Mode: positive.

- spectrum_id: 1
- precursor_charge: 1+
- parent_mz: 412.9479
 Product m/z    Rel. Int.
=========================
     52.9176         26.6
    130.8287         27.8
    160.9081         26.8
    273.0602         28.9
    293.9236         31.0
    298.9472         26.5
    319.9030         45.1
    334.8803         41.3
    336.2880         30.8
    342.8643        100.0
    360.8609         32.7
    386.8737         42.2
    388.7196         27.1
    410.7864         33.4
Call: Likely inorganic or metal-containing ion. Estimated probability 0.65. RT 833 s. Collision energy 35.

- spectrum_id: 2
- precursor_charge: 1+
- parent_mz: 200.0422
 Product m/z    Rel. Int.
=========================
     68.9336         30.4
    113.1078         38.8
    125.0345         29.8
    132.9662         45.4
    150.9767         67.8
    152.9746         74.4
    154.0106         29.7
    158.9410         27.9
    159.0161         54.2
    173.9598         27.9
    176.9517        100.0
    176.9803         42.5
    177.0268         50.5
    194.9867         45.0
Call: Likely inorganic or metal-containing ion. Estimated probability 0.65. The spectrum may be mixed. RT 836 s. Collision energy 35.

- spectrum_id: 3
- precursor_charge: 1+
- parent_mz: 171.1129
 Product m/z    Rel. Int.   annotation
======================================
     72.0452         13.5 C3H6NO+ (loss of C5H9NO)
     83.0862          4.6 C6H11+ (loss of C2H4N2O2)
     89.0716         19.2 C3H9N2O+ (loss of C5H6O)
    125.1076         54.2 C7H13N2+ (loss of CH2O2)
    130.9331          4.1
    148.9436          9.1
    154.0865          1.8
    166.9540          3.7
    171.1129        100.0 C8H15N2O2+ (precursor)
Call: Ion C8H15N2O2+, likely [M+H]+ of C8H14N2O2; structure open. Estimated probability 0.83. RT 836 s. Collision energy 35.

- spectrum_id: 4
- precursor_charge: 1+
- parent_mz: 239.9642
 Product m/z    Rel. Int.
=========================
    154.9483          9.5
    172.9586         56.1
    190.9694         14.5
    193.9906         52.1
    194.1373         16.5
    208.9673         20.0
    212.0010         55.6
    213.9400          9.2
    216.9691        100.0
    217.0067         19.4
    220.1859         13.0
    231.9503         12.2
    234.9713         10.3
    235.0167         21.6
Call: Likely inorganic or metal-containing ion. Estimated probability 0.80. RT 836 s. Collision energy 35.

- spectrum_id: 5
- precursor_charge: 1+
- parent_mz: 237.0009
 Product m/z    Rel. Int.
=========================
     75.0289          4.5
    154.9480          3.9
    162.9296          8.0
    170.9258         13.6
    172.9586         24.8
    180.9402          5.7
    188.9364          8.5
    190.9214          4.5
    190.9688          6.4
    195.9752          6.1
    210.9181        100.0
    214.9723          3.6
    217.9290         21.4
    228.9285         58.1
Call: Likely inorganic or metal-containing ion. Estimated probability 0.80. RT 839 s. Collision energy 35.

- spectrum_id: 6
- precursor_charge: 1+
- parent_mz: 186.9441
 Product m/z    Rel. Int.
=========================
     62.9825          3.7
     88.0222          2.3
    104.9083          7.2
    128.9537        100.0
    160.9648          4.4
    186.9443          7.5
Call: Likely inorganic or metal-containing ion. Estimated probability 0.80. RT 843 s. Collision energy 35.

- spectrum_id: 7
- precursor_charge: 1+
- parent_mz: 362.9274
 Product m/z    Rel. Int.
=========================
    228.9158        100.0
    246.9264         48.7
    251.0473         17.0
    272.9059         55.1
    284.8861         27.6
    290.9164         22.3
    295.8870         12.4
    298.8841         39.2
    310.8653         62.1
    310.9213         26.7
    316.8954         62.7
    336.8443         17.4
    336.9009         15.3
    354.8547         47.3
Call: Likely inorganic or metal-containing ion. Estimated probability 0.80. RT 845 s. Collision energy 35.

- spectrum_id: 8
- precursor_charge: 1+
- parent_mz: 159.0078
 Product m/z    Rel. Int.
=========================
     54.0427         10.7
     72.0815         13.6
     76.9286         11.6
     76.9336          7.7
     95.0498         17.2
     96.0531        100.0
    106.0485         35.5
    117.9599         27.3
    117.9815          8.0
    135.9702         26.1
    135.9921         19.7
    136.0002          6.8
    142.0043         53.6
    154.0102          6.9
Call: Unassigned. The spectrum may be mixed. RT 846 s. Collision energy 35.

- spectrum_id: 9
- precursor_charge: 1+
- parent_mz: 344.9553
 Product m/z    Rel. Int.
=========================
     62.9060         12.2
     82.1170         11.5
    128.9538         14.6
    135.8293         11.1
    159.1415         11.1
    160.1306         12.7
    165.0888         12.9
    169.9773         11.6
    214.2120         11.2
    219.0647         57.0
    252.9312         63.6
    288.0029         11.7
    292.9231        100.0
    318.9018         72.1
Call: Likely inorganic or metal-containing ion. This scan alone may not settle the call. Estimated probability 0.78. RT 848 s. Collision energy 35.

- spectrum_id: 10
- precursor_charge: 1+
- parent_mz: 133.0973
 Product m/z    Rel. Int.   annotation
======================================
     60.9776         18.2
     72.0815        100.0 C4H10N+ (loss of CH3NO2)
     88.0224         17.9
Call: Ion C5H13N2O2+, likely [M+H]+ of C5H12N2O2; structure open. Estimated probability 0.84. RT 848 s. Collision energy 35.

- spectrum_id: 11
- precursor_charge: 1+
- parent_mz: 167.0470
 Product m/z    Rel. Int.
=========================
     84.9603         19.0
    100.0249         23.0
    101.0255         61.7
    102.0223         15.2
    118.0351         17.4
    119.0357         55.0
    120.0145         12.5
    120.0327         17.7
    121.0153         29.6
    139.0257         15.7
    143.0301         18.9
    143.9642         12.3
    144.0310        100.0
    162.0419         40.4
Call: Not annotated. The spectrum may be mixed. RT 849 s. Collision energy 35.

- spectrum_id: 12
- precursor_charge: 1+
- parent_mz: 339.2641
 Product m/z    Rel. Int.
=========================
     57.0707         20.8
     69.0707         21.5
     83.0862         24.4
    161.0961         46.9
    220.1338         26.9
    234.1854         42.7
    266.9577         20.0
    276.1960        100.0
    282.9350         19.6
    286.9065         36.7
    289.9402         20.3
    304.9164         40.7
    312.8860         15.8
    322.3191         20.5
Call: Small ions: 83.0862 C6H11+. RT 850 s. Collision energy 35.

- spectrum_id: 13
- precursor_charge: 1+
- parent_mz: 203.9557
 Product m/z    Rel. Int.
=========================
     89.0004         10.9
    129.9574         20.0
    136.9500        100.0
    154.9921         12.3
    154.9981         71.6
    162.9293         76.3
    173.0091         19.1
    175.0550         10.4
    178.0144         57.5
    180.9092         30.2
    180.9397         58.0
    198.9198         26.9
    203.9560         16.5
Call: Likely inorganic or metal-containing ion. Estimated probability 0.80. RT 850 s. Collision energy 35.

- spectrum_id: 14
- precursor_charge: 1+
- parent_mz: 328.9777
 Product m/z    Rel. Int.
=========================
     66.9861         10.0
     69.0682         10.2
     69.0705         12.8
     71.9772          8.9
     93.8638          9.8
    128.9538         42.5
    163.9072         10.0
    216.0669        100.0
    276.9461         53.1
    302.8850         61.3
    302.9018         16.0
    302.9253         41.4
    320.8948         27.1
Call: Likely inorganic or metal-containing ion. This scan alone may not settle the call. Estimated probability 0.78. RT 852 s. Collision energy 35.

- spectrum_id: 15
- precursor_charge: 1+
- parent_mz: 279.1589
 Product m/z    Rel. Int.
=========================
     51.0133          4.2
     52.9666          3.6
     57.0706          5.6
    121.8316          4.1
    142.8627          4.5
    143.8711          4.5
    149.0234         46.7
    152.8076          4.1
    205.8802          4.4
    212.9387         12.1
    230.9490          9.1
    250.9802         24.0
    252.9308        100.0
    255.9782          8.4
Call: Ion C16H23O4+, likely [M+H]+ of C16H22O4; structure open. Some main peaks are unassigned, so the spectrum may be mixed. RT 852 s. Collision energy 35.

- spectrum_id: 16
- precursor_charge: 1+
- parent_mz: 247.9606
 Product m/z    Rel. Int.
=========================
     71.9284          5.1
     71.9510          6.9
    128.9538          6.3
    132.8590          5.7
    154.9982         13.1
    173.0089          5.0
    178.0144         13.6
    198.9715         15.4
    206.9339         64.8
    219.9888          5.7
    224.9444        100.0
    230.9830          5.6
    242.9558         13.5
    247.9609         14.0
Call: Likely inorganic or metal-containing ion. This scan alone may not settle the call. Estimated probability 0.78. RT 853 s. Collision energy 35.

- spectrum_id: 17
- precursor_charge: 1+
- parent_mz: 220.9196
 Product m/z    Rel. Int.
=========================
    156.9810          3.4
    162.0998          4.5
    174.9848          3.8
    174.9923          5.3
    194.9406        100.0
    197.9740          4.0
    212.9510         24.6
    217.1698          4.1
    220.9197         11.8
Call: Likely inorganic or metal-containing ion. Estimated probability 0.80. RT 855 s. Collision energy 35.

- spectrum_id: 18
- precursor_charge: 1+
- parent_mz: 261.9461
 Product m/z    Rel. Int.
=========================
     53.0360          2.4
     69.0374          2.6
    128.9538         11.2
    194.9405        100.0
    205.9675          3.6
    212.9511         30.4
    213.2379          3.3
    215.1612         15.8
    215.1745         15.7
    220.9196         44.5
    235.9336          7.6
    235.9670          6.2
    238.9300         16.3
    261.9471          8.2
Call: Likely inorganic or metal-containing ion. Estimated probability 0.80. RT 856 s. Collision energy 35.

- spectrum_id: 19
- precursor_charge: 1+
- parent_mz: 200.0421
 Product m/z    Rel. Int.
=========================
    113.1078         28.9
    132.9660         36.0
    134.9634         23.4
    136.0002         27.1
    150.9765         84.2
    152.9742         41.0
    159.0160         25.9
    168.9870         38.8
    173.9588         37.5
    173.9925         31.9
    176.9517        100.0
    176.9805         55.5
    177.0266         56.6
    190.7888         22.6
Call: Likely inorganic or metal-containing ion. Estimated probability 0.65. RT 856 s. Collision energy 35.

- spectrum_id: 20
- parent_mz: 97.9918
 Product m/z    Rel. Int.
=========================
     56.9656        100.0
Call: Likely inorganic or metal-containing ion. This scan alone may not settle the call. Estimated probability 0.78. RT 856 s. Collision energy 35.

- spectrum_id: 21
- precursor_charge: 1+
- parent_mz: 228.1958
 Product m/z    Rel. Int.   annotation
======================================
     67.0550         24.6      C5H7+
     69.0708         15.4      C5H9+
     71.0499         27.8     C4H7O+
     81.0706         33.2      C6H9+
     83.0862         24.6     C6H11+
     95.0498         32.5     C6H7O+
     95.0861         59.1     C7H11+
     97.1018         17.6     C7H13+
    109.1017         46.7     C8H13+
    141.0006        100.0
    170.0272         91.2
    175.1483         42.0 C13H19+ (loss of 2 H2O + NH3)
    193.1594         19.8 C13H21O+ (loss of H2O + NH3)
    217.9393         21.0
Call: The ion is C13H26NO2+. Estimated probability 1.00. RT 857 s. Collision energy 35.

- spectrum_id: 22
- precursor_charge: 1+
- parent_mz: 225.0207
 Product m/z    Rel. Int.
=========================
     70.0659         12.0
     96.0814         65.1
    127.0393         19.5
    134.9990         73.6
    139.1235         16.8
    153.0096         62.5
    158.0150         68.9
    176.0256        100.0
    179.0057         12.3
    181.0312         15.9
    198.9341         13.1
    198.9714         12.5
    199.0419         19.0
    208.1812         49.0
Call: Mass differences fit CO2 to 181.0312. Small ions: 127.0393 C6H7O3+. RT 857 s. Collision energy 35.

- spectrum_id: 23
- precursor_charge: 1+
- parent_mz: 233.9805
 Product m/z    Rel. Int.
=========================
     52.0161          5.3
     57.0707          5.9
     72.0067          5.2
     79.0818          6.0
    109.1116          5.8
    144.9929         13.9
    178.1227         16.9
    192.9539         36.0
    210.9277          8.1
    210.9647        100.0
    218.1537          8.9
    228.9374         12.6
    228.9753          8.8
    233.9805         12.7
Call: Likely inorganic or metal-containing ion. Estimated probability 0.80. RT 859 s. Collision energy 35.

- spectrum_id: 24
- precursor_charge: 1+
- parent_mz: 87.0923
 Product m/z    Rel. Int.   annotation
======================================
     53.0394          3.6
     58.0659          3.1
     70.0659        100.0 C4H8N+ (loss of NH3)
     87.0923         21.1 C4H11N2+ (precursor)
Call: Ion C4H11N2+, likely [M+H]+ of C4H10N2; structure open. Estimated probability 0.87. RT 860 s. Collision energy 35.

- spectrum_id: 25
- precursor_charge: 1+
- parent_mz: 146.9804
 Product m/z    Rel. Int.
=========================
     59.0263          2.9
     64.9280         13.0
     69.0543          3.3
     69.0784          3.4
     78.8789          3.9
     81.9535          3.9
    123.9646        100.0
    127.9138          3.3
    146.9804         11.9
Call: Likely inorganic or metal-containing ion. Estimated probability 0.65. RT 860 s. Collision energy 35.

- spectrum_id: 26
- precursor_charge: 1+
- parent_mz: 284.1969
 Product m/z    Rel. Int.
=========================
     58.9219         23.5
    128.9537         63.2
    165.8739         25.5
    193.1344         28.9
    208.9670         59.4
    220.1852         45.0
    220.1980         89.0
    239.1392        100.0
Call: Likely inorganic or metal-containing ion. This scan alone may not settle the call. Estimated probability 0.78. RT 862 s. Collision energy 35.

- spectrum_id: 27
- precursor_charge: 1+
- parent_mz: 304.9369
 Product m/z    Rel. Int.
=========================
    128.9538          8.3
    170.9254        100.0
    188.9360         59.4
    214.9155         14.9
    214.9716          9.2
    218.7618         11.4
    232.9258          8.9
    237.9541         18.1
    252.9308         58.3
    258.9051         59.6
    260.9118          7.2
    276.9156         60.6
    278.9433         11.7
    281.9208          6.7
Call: Likely inorganic or metal-containing ion. Estimated probability 0.80. RT 864 s. Collision energy 35.

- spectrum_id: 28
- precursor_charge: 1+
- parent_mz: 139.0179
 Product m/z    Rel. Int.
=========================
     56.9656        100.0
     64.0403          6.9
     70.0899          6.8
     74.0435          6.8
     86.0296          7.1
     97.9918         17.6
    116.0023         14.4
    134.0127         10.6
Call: Likely calcium adduct ion: CaC4H7N2O+. This scan alone may not settle the call. Estimated probability 0.91. RT 864 s. Collision energy 35.

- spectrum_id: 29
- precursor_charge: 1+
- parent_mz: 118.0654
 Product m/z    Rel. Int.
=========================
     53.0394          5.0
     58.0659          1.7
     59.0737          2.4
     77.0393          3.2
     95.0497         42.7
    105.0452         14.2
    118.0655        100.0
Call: Ion formula probably C8H8N+. RT 867 s. Collision energy 35.

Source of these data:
Acquired on: Q Exactive
Sample metadata: method: HILIC positive mode DDA; setting: Puget Sound seawater, 8 m depth, summer; material: marine particulate matter on filter; time: 6 hours; treatment: 13C7,15N-labelled homarine; dose: 90 nM; latitude and longitude as deposited: 48.15 N, 123.01 W
Study: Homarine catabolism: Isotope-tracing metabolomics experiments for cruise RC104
